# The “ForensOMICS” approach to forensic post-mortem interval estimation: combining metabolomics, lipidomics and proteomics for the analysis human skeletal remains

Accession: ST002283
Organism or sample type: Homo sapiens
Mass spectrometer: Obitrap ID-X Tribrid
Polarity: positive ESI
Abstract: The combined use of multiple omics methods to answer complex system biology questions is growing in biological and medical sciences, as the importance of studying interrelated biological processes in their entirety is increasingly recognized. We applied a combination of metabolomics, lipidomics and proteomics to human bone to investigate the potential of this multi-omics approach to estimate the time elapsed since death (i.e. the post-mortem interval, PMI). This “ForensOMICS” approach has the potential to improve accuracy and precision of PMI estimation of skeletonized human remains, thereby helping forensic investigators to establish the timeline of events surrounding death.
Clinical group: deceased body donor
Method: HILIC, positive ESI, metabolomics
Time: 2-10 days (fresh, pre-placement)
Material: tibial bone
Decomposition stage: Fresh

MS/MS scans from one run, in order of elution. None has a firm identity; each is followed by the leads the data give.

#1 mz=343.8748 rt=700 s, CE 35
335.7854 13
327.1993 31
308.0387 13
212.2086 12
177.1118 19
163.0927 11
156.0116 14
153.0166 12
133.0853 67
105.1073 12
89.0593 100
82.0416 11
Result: No confident formula. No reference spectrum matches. The spectrum may be mixed.

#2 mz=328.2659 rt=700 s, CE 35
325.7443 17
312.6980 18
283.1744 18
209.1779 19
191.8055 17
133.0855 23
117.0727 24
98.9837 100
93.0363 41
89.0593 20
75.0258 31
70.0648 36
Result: Best ion formula, uncertain: C19H38NOS+. This ion alone may not settle the call. Some main peaks are unassigned, so the spectrum may be mixed. The spectrum may be mixed.

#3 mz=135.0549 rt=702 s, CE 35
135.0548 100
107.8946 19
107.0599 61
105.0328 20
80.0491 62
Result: Neutral losses: CO to 107.0599. Ion C7H7N2O+, likely [M+H]+ of C7H6N2O; structure open. (p = 0.74).
Chance of each structure for C7H6N2O [M+H]+: 0.28 1,2-dihydropyrrolo[2,3-c]pyridin-3-one, O=C1CNc2cnccc21; 0.06 1,7-dihydropyrrolo[2,3-c]pyridin-4-one, O=C1C=NCc2[nH]ccc21; 0.06 1H-pyrrolo[3,2-c]pyridin-2-ol, Oc1cc2cnccc2[nH]1; 0.60 not listed

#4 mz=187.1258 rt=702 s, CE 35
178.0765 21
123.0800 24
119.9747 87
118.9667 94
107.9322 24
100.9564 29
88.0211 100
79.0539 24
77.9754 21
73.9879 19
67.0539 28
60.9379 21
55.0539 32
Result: The ion is C9H19N2S+. This scan alone may not settle the call. Some main peaks are unassigned, so the spectrum may be mixed.

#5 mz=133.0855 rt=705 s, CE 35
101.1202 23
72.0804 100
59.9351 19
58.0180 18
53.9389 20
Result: The ion is C6H13O3+. Some main peaks are unassigned, so the spectrum may be mixed.

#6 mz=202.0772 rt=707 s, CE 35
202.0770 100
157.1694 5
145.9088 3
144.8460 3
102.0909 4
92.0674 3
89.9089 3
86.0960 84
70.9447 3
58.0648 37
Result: No confident formula. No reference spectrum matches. The spectrum may be mixed.

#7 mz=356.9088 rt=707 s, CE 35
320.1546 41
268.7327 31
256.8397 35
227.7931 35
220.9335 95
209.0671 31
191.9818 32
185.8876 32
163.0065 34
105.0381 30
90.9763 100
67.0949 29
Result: Reads as inorganic or metal-containing ion. (p = 0.65)

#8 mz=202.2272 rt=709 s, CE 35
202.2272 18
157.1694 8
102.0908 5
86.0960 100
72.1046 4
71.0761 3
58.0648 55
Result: [M+H]+ of C11H27N3; best candidate, uncertain: 2,6,10-Trimethyl-2,6,10-triazaundecane, CN(C)CCCN(C)CCCN(C)C. Class: Organonitrogen compounds. (p = 0.63).
Chance of each structure for C11H27N3 [M+H]+: 0.63 2,6,10-Trimethyl-2,6,10-triazaundecane, CN(C)CCCN(C)CCCN(C)C; 0.37 not listed
